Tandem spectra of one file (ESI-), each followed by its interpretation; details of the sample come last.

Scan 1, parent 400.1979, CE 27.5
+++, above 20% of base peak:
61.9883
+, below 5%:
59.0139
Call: Composition C19H30NO8-; not identified further. Estimated probability 0.97.

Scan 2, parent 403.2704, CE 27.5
+++, above 20% of base peak:
59.0138 [C2H3O2-]
+, below 5%:
61.9884 / 269.2118 [C16H29O3-]
Call: Best ion formula, uncertain: C21H39O7-. Estimated probability 0.82.

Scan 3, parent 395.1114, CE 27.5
+++, above 20% of base peak:
59.0138 [C2H3O2-] / 61.9885
++, 5-20%:
71.0142 [C3H3O2-] / 88.9387 / 89.0249 [C3H5O3-] / 96.9599 / 101.0245 [C4H5O3-] / 151.9938 / 164.0782 / 176.0466 / 335.1713 / 359.1347 [C16H23O9-] / 395.1119 [C16H24ClO9- precursor]
Call: Best ion formula, uncertain: C16H24ClO9-. Estimated probability 0.51.

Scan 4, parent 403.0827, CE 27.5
+++, above 20% of base peak:
284.0328 [C15H8O6-•] / 403.0828 [C23H15O7- precursor]
++, 5-20%:
59.0138 [C2H3O2-] / 117.0346 [C8H5O-] / 135.0452 [C8H7O2-] / 211.0403 [C13H7O3-] / 239.0352
+, below 5%:
65.0033 [C4HO-] / 110.0010 / 119.0140 / 136.9880 / 155.0506 [C11H7O-] / 165.9905 / 167.0506 [C12H7O-] / 183.0452 [C12H7O2-] / 195.0457 [C13H7O2-] / 200.0481 / 227.0351 [C13H7O4-] / 255.0299 / 268.0383 / 283.0255 / 285.0403 [C15H9O6-]
Call: Ion C23H15O7-, likely [M-H]- of C23H16O7; structure open. Estimated probability 0.82.
Candidates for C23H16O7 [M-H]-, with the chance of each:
  14% CC(=O)c1ccc(Oc2c(O)cc3oc(-c4ccc(O)cc4)cc(=O)c3c2O)cc1
  12% Cc1ccc(C(=O)Oc2cc(O)cc3oc(-c4ccc(O)c(O)c4)cc(=O)c23)cc1
  11% COc1ccc(-c2cc(=O)c3c(O)cc(OC(=O)c4ccccc4)cc3o2)cc1O
  7% CC(=O)c1ccc(Oc2c(O)cc(O)c3c(=O)cc(-c4ccc(O)cc4)oc23)cc1
  56% something else

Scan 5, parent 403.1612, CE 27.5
+++, above 20% of base peak:
59.0138 [C2H3O2-] / 166.0636 [C9H10O3-•] / 181.0872 [C10H13O3-]
++, 5-20%:
128.0353 / 143.0464 / 306.0766
+, below 5%:
58.0299 / 71.0139 [C3H3O2-] / 74.0245 / 85.0297 / 87.0564 / 99.0563 / 101.0243 / 113.0245 / 121.0295 / 122.0374 / 160.0075 / 161.0457 / 179.0459 / 210.0889 / 254.0784 / 272.0886
Call: Tentatively Dihydroconiferin, COc1cc(CCCO)ccc1OC1OC(CO)C(O)C(O)C1O or a related isomer (C16H24O8, [M+CH3COO]-). Estimated probability 0.58.
Candidates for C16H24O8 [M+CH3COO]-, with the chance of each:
  35% Dihydroconiferin, COc1cc(CCCO)ccc1OC1OC(CO)C(O)C(O)C1O
  3% COc1ccc(C(O)C(C)OC2OC(CO)C(O)C(O)C2O)cc1
  62% something else

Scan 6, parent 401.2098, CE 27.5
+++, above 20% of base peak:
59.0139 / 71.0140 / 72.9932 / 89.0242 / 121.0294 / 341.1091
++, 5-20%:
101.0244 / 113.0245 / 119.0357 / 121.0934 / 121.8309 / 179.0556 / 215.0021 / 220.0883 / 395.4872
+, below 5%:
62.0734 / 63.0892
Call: Tentative formulas, best first: C20H34O6P- (score 0.84, explains 67%). If right, neutral C20H35O6P, [M-H]-. Under C20H34O6P-: main product ions: 121.0294 C7H5O2-, 113.0245 C5H5O3-, 101.0244 C4H5O3-, 89.0242 C3H5O3-, 72.9932 C2HO3-, 71.0140 C3H3O2-, 59.0139 C2H3O2-. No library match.

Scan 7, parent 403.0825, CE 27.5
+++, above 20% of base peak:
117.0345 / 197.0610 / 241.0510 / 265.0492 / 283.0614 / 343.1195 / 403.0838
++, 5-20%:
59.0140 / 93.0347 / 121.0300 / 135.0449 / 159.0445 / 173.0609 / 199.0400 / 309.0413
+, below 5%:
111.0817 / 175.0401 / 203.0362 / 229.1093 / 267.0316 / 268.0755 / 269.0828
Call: Low-mass fragments fit 93.0347 C6H5O-, 59.0140 C2H3O2-. Formula: undetermined. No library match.

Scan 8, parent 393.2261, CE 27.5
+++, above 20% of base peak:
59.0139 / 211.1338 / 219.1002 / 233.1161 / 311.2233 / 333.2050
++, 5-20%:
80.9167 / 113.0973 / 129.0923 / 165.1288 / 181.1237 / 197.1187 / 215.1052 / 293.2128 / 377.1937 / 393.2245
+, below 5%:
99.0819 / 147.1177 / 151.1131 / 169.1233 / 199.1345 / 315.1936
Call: Losses from the precursor: C2H4O2 to 333.2050. Low-mass fragments fit 165.1288 C11H17O-, 129.0923 C7H13O2-, 113.0973 C7H13O-, 59.0139 C2H3O2-. Formula: undetermined. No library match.

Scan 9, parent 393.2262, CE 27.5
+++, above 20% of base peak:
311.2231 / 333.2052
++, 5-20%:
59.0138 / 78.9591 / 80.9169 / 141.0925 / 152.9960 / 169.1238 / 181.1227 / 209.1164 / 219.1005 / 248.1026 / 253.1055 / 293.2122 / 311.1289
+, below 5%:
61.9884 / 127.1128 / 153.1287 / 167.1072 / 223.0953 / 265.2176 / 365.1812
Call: Losses from the precursor: C2H4O2 to 333.2052. Low-mass fragments fit 169.1238 C10H17O2-, 141.0925 C8H13O2-, 59.0138 C2H3O2-. Formula: undetermined. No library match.

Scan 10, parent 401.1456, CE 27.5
+++, above 20% of base peak:
59.0139 [C2H3O2-] / 146.0375 [C9H6O2-•] / 179.0714 [C10H11O3-]
++, 5-20%:
89.0244 [C3H5O3-] / 161.0609 [C10H9O2-] / 164.0480 [C9H8O3-•] / 341.1093 / 401.1460 [C18H25O10- precursor]
+, below 5%:
71.0138 [C3H3O2-] / 85.0295 / 87.0088 [C3H3O3-] / 92.1010 / 101.0243 / 113.0245 / 119.0349
Call: Tentatively coniferin, COc1cc(C=CCO)ccc1OC1OC(CO)C(O)C(O)C1O or a related isomer (C16H22O8, [M+CH3COO]-). Estimated probability 0.65.
Candidates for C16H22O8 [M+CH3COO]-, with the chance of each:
  65% coniferin, COc1cc(C=CCO)ccc1OC1OC(CO)C(O)C(O)C1O
  3% COc1ccc(C=CCO)cc1OC1OC(CO)C(O)C(O)C1O
  32% something else

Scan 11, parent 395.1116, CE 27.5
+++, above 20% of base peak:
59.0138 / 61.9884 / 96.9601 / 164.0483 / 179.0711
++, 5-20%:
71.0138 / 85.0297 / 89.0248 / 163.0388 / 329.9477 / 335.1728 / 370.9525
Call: Low-mass fragments fit 89.0248 C3H5O3-, 85.0297 C4H5O2-, 71.0138 C3H3O2-, 59.0138 C2H3O2-. Formula: undetermined. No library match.

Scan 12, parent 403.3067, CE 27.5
+++, above 20% of base peak:
59.0138 [C2H3O2-]
+, below 5%:
93.0709 / 213.1861 [C13H25O2-] / 343.2859
Call: Best ion formula, uncertain: C22H43O6-. Estimated probability 0.68.

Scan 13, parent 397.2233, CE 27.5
+++, above 20% of base peak:
59.0139 [C2H3O2-]
+, below 5%:
245.1547
Call: Composition C21H33O7-; not identified further. Estimated probability 0.94.

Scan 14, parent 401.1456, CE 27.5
+++, above 20% of base peak:
59.0139 [C2H3O2-] / 146.0376 [C9H6O2-•] / 179.0714 [C10H11O3-]
++, 5-20%:
71.0138 [C3H3O2-] / 89.0246 [C3H5O3-] / 119.0504 [C8H7O-] / 161.0609 [C10H9O2-] / 163.0403 [C9H7O3-] / 164.0479 [C9H8O3-•] / 341.1100
+, below 5%:
68.0958 / 75.0088 / 85.0298 / 101.0245 [C4H5O3-] / 113.0248 / 119.0348
Call: Tentatively coniferin, COc1cc(C=CCO)ccc1OC1OC(CO)C(O)C(O)C1O or a related isomer (C16H22O8, [M+CH3COO]-). Likely class: Organooxygen compounds. Estimated probability 0.64.
Candidates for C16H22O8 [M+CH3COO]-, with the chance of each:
  64% coniferin, COc1cc(C=CCO)ccc1OC1OC(CO)C(O)C(O)C1O
  3% COc1ccc(C=CCO)cc1OC1OC(CO)C(O)C(O)C1O
  33% something else

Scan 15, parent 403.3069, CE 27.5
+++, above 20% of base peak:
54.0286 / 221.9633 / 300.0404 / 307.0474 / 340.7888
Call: Best ion formula, uncertain: C22H43O6-. Much of the strong signal is not assigned to this ion.

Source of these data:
Species named by the depositors: Cycas revoluta
Acquired on: Q Exactive
Title: Reference metabolome of Cycas revoluta, several tissues, redundant spectra removed
